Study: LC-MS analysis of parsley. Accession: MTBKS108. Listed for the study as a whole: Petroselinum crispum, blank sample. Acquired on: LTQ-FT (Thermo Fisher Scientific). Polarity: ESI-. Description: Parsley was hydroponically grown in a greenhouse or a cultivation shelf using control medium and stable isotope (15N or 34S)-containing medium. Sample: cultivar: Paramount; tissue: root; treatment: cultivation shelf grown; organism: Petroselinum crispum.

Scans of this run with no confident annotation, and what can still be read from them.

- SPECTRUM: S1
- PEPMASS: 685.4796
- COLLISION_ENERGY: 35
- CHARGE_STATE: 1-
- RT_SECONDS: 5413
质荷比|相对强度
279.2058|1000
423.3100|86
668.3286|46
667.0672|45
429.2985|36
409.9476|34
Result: Tentative composition C38H70O8P-. A better scan would help confirm this. Much of the strong signal is not assigned to this ion.

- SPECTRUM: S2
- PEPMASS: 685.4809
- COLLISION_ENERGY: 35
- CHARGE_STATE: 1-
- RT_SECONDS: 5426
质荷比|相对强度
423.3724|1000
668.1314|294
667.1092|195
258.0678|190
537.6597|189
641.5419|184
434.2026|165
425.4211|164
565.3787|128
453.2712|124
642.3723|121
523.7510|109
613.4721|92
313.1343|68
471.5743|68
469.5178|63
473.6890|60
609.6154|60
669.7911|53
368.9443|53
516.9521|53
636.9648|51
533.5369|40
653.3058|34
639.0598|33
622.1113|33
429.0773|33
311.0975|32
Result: Tentative composition C38H70O8P-. A better scan would help confirm this.

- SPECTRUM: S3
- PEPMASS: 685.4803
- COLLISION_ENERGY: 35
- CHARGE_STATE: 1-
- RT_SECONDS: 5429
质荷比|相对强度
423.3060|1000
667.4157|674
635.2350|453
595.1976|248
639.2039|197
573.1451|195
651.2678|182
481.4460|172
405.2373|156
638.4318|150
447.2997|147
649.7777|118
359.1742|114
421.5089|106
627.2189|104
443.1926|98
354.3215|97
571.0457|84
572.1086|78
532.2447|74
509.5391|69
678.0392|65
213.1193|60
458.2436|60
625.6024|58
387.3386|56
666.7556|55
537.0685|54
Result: Tentative composition C38H70O8P-. A better scan would help confirm this. Much of the strong signal is not assigned to this ion.

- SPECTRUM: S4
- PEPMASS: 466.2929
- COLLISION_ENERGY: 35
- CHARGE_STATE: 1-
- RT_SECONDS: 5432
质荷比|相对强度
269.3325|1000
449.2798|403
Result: Tentative composition C22H45NO7P-. A better scan would help confirm this.

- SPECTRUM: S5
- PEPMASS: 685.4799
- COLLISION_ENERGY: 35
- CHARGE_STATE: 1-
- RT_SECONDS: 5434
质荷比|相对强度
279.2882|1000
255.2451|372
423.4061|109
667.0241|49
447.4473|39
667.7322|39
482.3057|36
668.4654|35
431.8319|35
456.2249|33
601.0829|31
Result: Tentative composition C38H70O8P-. A better scan would help confirm this. Much of the strong signal is not assigned to this ion.

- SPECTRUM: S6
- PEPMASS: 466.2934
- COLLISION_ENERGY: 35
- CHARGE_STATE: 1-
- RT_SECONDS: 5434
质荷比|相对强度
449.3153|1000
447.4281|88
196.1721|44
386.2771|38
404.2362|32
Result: Tentative composition C22H45NO7P-. Much of the strong signal is not assigned to this ion.

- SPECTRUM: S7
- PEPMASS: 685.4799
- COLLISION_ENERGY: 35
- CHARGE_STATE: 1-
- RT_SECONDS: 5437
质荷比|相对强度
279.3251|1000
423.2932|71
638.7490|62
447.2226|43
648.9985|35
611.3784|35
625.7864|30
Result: Tentative composition C38H70O8P-. A better scan would help confirm this. Much of the strong signal is not assigned to this ion.

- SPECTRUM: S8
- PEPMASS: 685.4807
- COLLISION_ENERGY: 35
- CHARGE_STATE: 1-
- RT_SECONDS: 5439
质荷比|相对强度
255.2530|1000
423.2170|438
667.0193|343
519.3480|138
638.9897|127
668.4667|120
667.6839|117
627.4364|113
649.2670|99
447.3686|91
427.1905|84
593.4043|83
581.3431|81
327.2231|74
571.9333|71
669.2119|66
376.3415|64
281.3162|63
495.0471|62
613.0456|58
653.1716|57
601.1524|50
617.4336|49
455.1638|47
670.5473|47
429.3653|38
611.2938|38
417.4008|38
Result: Peaks explained: 617.4336 C37H62O5P-, 519.3480 C27H52O7P-, 423.2170 C19H36O8P-. Tentative composition C38H70O8P-. Much of the strong signal is not assigned to this ion.

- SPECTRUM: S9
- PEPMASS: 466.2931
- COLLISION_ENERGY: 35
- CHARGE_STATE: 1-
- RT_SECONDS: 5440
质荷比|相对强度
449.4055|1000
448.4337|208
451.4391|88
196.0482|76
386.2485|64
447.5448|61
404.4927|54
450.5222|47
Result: Tentative composition C22H45NO7P-. A better scan would help confirm this. Much of the strong signal is not assigned to this ion.

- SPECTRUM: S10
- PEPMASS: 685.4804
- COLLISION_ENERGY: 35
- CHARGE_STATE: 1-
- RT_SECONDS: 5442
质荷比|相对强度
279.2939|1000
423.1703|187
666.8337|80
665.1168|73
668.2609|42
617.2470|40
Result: Tentative composition C38H70O8P-. A better scan would help confirm this. Much of the strong signal is not assigned to this ion.

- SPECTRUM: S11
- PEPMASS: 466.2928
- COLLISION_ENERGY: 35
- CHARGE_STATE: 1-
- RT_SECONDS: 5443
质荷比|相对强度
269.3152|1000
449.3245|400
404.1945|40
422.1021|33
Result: Tentative composition C22H45NO7P-. A better scan would help confirm this.

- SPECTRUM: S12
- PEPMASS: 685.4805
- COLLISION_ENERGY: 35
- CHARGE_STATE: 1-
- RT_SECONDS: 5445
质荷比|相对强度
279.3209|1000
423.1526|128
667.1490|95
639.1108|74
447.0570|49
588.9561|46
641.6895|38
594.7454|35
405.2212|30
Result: The ion is C38H70O8P-. A better scan would help confirm this. Much of the strong signal is not assigned to this ion.

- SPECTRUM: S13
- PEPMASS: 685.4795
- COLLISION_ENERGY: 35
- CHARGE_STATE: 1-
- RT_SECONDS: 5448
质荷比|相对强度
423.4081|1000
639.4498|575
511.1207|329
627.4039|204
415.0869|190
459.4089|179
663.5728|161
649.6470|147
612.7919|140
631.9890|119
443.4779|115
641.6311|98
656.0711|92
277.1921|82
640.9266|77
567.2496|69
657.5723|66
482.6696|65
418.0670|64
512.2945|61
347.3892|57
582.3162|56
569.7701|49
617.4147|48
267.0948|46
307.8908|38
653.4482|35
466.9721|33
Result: The ion is C38H70O8P-. A better scan would help confirm this. Much of the strong signal is not assigned to this ion.

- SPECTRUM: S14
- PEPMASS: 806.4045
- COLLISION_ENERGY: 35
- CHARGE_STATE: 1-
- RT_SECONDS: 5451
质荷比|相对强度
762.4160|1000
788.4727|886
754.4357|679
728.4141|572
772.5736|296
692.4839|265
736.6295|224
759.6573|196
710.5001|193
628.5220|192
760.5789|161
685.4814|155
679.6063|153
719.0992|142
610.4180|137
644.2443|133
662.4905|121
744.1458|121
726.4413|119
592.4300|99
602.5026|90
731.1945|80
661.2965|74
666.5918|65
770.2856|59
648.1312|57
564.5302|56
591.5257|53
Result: Losses from the precursor: CO2 to 762.4160. No confident formula. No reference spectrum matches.

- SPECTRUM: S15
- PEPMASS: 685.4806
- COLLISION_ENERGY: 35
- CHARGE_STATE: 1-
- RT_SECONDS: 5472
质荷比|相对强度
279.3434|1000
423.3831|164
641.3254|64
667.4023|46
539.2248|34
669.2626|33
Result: The ion is C38H70O8P-. A better scan would help confirm this. Much of the strong signal is not assigned to this ion.
